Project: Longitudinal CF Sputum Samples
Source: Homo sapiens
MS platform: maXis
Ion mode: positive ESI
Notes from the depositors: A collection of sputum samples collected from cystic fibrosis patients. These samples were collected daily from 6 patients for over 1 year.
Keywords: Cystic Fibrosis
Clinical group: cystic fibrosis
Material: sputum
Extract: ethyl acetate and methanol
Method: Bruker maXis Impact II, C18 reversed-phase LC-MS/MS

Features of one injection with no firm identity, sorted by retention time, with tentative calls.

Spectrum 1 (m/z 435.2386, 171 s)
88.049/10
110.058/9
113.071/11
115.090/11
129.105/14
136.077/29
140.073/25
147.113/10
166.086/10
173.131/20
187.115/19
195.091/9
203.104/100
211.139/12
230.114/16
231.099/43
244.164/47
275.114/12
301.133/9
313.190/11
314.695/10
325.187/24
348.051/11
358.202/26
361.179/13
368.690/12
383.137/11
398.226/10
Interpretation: Low-mass fragments fit 147.113 C6H15N2O2+, 136.077 C8H10NO+. Possible markers: 136.077 (tyrosine immonium).

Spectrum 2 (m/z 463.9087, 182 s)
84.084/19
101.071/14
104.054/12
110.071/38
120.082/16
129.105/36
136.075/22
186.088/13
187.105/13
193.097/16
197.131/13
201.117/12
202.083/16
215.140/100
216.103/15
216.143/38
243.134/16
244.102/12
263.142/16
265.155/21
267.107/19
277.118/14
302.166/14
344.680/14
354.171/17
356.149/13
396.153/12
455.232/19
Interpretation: Low-mass fragments fit 120.082 C8H10N+, 110.071 C5H8N3+, 101.071 C4H9N2O+. Possible markers: 120.082 (phenylalanine immonium), 110.071 (histidine immonium).

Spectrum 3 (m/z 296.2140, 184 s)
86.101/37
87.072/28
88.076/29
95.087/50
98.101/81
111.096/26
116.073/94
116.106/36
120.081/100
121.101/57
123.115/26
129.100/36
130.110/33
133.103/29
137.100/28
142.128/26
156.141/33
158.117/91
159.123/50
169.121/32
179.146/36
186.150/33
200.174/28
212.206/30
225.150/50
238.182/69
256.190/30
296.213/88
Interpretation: Low-mass fragments fit 133.103 C10H13+, 121.101 C9H13+, 120.081 C8H10N+, 95.087 C7H11+, 88.076 C4H10NO+. Possible markers: 120.081 (phenylalanine immonium).

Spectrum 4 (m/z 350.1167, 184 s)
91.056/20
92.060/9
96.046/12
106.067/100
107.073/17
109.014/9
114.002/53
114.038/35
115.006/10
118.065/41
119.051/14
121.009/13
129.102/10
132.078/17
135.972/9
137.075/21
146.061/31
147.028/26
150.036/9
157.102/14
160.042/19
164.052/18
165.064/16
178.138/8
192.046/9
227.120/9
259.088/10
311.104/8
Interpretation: [M+H]+ of C16H19N3O4S: Ampicillin, CC1(C)SC2C(NC(=O)C(N)c3ccccc3)C(=O)N2C1C(=O)O, or an isomer much like it.
Peaks: 91.056 C7H7+; 114.002 C4H4NOS+; 114.038 C5H8NS+; 118.065 C8H8N+; 119.051 C8H7O+; 129.102 C6H13N2O+; 132.078 C4H10N3O2+; 137.075 C4H13N2OS+; 146.061 C9H8NO+; 147.028 C9H7S+; 157.102 C12H13+ (C4H7N3O4S lost); 227.120 C14H15N2O+ (C2H5NO3S lost)
Candidates for C16H19N3O4S [M+H]+, with the chance of each: 0.92 Ampicillin, CC1(C)SC2C(NC(=O)C(N)c3ccccc3)C(=O)N2C1C(=O)O; 0.08 other

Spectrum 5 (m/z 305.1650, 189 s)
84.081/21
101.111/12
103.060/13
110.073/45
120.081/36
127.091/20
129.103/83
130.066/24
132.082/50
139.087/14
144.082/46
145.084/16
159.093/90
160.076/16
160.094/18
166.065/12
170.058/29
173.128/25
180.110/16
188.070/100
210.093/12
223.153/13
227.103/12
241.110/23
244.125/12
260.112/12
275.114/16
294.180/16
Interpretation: Low-mass fragments fit 159.093 C10H11N2+, 144.082 C10H10N+, 132.082 C9H10N+, 130.066 C9H8N+, 129.103 C6H13N2O+, 120.081 C8H10N+, 84.081 C5H10N+. Possible markers: 159.093 (tryptophan immonium), 130.066 (indole methylene), 120.081 (phenylalanine immonium).

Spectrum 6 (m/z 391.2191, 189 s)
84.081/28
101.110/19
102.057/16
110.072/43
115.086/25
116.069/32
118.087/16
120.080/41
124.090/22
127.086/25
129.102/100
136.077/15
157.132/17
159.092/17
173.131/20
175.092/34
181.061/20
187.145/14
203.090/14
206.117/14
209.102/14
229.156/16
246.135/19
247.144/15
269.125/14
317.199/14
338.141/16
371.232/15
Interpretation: Low-mass fragments fit 159.092 C10H11N2+, 118.087 C5H12NO2+, 84.081 C5H10N+. Possible markers: 159.092 (tryptophan immonium), 84.081 (lysine or pipecolate immonium).

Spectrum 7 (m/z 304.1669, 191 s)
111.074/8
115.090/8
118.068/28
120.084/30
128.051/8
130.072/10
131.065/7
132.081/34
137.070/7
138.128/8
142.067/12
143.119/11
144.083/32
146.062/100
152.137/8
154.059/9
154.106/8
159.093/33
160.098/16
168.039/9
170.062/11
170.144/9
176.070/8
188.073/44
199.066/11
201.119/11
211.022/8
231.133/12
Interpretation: Tentatively Val-trp, CC(C)C(N)C(=O)NC(Cc1c[nH]c2ccccc12)C(=O)O or a related isomer (C16H21N3O3, [M+H]+). Class: Carboxylic acids and derivatives.
Peaks: 128.051 C9H6N+ (C7H16N2O3 lost); 132.081 C9H10N+ (C7H12N2O3 lost); 138.128 C9H16N+ (C7H6N2O3 lost); 142.067 C10H8N+ (C6H14N2O3 lost); 143.119 C7H15N2O+ (C9H7NO2 lost); 146.062 C9H8NO+ (C7H14N2O2 lost); 159.093 C10H11N2+ (C6H11NO3 lost); 170.062 C11H8NO+ (C5H14N2O2 lost); 188.073 C11H10NO2+ (C5H12N2O lost)
Candidates for C16H21N3O3 [M+H]+, with the chance of each: 0.22 Val-trp, CC(C)C(N)C(=O)NC(Cc1c[nH]c2ccccc12)C(=O)O; 0.08 tryptophylvaline, CC(C)C(NC(=O)C(N)Cc1c[nH]c2ccccc12)C(=O)O; 0.07 2-(2-aminopentanoylamino)-3-(1H-indol-3-yl)propanoic acid, CCCC(N)C(=O)NC(Cc1c[nH]c2ccccc12)C(=O)O; 0.63 other

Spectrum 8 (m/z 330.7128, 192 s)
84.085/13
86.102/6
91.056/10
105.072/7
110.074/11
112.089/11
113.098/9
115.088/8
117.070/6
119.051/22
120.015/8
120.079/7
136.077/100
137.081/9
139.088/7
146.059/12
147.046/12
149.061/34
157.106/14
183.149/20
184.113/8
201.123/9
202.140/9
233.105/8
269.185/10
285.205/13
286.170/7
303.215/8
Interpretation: Low-mass fragments fit 117.070 C9H9+, 115.088 C5H11N2O+, 113.098 C7H13O+.

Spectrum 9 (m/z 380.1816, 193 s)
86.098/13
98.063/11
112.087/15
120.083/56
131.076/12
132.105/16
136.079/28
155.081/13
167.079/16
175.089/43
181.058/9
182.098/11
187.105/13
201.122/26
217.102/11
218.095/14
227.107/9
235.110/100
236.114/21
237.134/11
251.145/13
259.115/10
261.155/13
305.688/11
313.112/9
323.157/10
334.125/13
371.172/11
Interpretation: Best ion formula, uncertain: C18H26N3O6+.

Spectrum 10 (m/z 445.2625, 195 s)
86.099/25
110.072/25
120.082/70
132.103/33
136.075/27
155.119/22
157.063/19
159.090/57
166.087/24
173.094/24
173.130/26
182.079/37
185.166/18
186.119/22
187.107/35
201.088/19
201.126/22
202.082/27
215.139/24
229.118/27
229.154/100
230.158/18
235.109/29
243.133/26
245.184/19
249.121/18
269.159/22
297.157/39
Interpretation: Best ion formula, uncertain: C20H37N4O7+. A better scan would help confirm this.
Peaks: 110.072 C5H8N3+; 120.082 C8H10N+; 132.103 C6H14NO2+; 155.119 C8H15N2O+; 166.087 C9H12NO2+; 173.094 C7H13N2O3+; 173.130 C8H17N2O2+; 182.079 C4H12N3O5+; 185.166 C10H21N2O+; 201.088 C8H13N2O4+; 201.126 C9H17N2O3+; 215.139 C10H19N2O3+; 229.118 C10H17N2O4+; 235.109 C12H15N2O3+; 249.121 C8H17N4O5+ (C12H20O2 lost); 297.157 C13H21N4O4+ (C7H16O3 lost)

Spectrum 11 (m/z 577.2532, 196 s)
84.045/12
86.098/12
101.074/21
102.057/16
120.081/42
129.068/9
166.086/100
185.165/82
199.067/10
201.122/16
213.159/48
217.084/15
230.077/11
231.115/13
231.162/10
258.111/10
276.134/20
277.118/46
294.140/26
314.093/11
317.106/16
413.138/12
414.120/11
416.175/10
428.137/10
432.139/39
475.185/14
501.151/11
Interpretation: Low-mass fragments fit 120.081 C8H10N+, 84.045 C4H6NO+. Possible markers: 120.081 (phenylalanine immonium).

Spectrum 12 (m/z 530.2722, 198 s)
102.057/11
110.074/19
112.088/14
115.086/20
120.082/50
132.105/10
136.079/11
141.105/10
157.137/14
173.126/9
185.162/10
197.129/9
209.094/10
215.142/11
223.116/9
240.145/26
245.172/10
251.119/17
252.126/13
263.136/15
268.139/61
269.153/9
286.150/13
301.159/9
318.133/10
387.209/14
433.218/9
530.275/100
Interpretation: Low-mass fragments fit 120.082 C8H10N+, 102.057 C4H8NO2+. Possible markers: 120.082 (phenylalanine immonium).

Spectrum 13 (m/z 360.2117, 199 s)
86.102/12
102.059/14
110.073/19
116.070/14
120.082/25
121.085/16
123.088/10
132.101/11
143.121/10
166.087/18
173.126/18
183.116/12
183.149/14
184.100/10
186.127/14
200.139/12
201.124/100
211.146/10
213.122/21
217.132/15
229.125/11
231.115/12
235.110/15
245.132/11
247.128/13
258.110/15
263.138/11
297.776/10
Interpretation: Best ion formula, uncertain: C16H30N3O6+. A better scan would help confirm this.
Peaks: 110.073 C5H8N3+; 120.082 C8H10N+; 166.087 C9H12NO2+ (C7H18N2O4 lost); 183.149 C10H19N2O+ (C6H11NO5 lost); 184.100 C12H12N2+•; 200.139 C9H18N3O2+ (C7H12O4 lost); 201.124 C9H17N2O3+ (C7H13NO3 lost); 211.146 C11H19N2O2+ (C5H11NO4 lost); 229.125 C15H17O2+ (CH13N3O4 lost); 231.115 C13H15N2O2+ (C3H15NO4 lost); 258.110 C10H16N3O5+ (C6H14O lost)
Candidates for C16H29N3O6 [M+H]+, with the chance of each: 0.08 Asp-Ile-Leu, CCC(C)C(NC(=O)C(N)CC(=O)O)C(=O)NC(CC(C)C)C(=O)O; 0.07 Asp-Ile-Ile, CCC(C)C(NC(=O)C(NC(=O)C(N)CC(=O)O)C(C)CC)C(=O)O; 0.05 Leu-Asp-Leu, CC(C)CC(N)C(=O)NC(CC(=O)O)C(=O)NC(CC(C)C)C(=O)O; 0.04 Asp-Leu-Ile, CCC(C)C(NC(=O)C(CC(C)C)NC(=O)C(N)CC(=O)O)C(=O)O; 0.04 Asp-Leu-Leu, CC(C)CC(NC(=O)C(CC(C)C)NC(=O)C(N)CC(=O)O)C(=O)O; 0.72 other

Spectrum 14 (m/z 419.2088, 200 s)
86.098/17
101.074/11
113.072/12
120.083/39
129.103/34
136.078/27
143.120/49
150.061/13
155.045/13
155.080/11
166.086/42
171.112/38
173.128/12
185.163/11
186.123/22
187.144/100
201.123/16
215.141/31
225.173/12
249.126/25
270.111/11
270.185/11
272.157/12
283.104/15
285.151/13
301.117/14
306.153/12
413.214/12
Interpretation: Low-mass fragments fit 143.120 C7H15N2O+, 113.072 C5H9N2O+, 86.098 C5H12N+. Possible markers: 86.098 (leucine or isoleucine immonium).

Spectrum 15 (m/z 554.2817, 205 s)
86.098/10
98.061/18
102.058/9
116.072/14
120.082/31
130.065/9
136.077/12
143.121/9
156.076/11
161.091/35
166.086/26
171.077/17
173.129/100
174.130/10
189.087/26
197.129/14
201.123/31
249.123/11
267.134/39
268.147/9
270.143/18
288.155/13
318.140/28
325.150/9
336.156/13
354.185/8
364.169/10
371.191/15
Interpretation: Likely formula C25H39N5O9 ([M+H]+, ion C25H40N5O9+).
Peaks: 86.098 C5H12N+; 98.061 C5H8NO+; 116.072 C5H10NO2+; 120.082 C8H10N+; 130.065 C9H8N+; 136.077 C8H10NO+; 166.086 C9H12NO2+; 171.077 C7H11N2O3+; 173.129 C8H17N2O2+; 197.129 C10H17N2O2+; 270.143 C7H20N5O6+; 288.155 C7H22N5O7+; 325.150 C13H25O9+; 336.156 C16H22N3O5+

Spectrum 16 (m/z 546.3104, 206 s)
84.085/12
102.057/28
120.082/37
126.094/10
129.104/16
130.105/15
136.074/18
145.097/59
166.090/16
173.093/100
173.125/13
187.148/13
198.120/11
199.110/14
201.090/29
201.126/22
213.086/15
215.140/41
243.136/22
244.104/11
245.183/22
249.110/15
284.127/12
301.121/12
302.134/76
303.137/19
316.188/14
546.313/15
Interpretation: Low-mass fragments fit 173.093 C7H13N2O3+, 145.097 C6H13N2O2+, 129.104 C6H13N2O+, 120.082 C8H10N+, 102.057 C4H8NO2+. Possible markers: 120.082 (phenylalanine immonium).

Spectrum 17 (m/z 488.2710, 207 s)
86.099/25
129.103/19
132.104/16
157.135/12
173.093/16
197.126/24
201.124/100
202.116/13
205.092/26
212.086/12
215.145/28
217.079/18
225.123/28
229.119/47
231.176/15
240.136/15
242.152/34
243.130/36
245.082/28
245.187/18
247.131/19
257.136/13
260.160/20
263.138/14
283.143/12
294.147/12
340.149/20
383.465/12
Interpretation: Best ion formula, uncertain: C21H38N5O8+.
Peaks: 129.103 C6H13N2O+; 132.104 C6H14NO2+; 157.135 C8H17N2O+; 173.093 C7H13N2O3+; 197.126 C5H17N4O4+; 201.124 C9H17N2O3+; 215.145 C15H19O+; 229.119 C10H17N2O4+; 231.176 C16H23O+; 240.136 C11H18N3O3+; 242.152 C11H20N3O3+; 243.130 C6H19N4O6+; 245.082 C14H13O4+; 245.187 C12H25N2O3+; 247.131 C10H19N2O5+; 257.136 C8H21N2O7+; 263.138 C9H19N4O5+; 283.143 C12H19N4O4+; 294.147 C14H20N3O4+ (C7H18N2O4 lost); 340.149 C10H22N5O8+ (C11H16 lost)

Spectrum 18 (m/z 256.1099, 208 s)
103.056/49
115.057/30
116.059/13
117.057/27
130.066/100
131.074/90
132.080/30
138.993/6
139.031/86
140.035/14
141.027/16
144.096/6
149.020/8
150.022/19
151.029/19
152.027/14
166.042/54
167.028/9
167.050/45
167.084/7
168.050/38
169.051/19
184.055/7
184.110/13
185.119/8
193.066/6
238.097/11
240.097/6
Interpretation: [M+H]+ of C13H18ClNO2, probably Radafaxine, CC1NC(C)(C)COC1(O)c1cccc(Cl)c1. Class: Oxazinanes.
Peaks: 103.056 C8H7+ (C5H12ClNO2 lost); 130.066 C9H8N+ (C4H11ClO2 lost); 131.074 C9H9N+•; 139.031 C8H8Cl+ (C5H11NO2 lost); 152.027 C8H7ClN+ (C5H12O2 lost); 166.042 C9H9ClN+ (C4H10O2 lost); 167.028 C9H8ClO+ (C4H11NO lost); 167.050 C9H10ClN+•; 167.084 C7H16ClO2+ (C6H3N lost)
Candidates for C13H18ClNO2 [M+H]+, with the chance of each: 0.73 Radafaxine, CC1NC(C)(C)COC1(O)c1cccc(Cl)c1; 0.12 hydroxybupropion, CC(NC(C)(C)CO)C(=O)c1cccc(Cl)c1; 0.04 2-(4-chlorophenyl)-3,5,5-trimethylmorpholin-2-ol, CC1NC(C)(C)COC1(O)c1ccc(Cl)cc1; 0.11 other

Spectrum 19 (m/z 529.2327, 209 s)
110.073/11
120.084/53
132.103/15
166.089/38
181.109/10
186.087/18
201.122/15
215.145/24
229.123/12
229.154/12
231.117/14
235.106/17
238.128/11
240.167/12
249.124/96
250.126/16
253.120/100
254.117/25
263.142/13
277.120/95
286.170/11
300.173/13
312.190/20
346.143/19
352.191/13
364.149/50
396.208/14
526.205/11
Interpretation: Best ion formula, uncertain: C26H33N4O8+. A better scan would help confirm this.
Peaks: 132.103 C6H14NO2+; 215.145 C15H19O+; 229.123 C15H17O2+; 231.117 C18H15+; 235.106 C7H15N4O5+; 249.124 C13H17N2O3+; 253.120 C12H17N2O4+; 263.142 C14H19N2O3+; 277.120 C14H17N2O4+; 286.170 C17H22N2O2+•; 300.173 C17H22N3O2+; 346.143 C17H20N3O5+ (C9H13NO3 lost); 364.149 C24H18N3O+ (C2H15NO7 lost); 396.208 C23H28N2O4+•
Candidates for C26H32N4O8 [M+H]+, with the chance of each: 0.12 NC(Cc1ccccc1)C(=O)NC(CCC(=O)O)C(=O)NC(CO)C(=O)NC(Cc1ccccc1)C(=O)O (in silico); 0.88 other
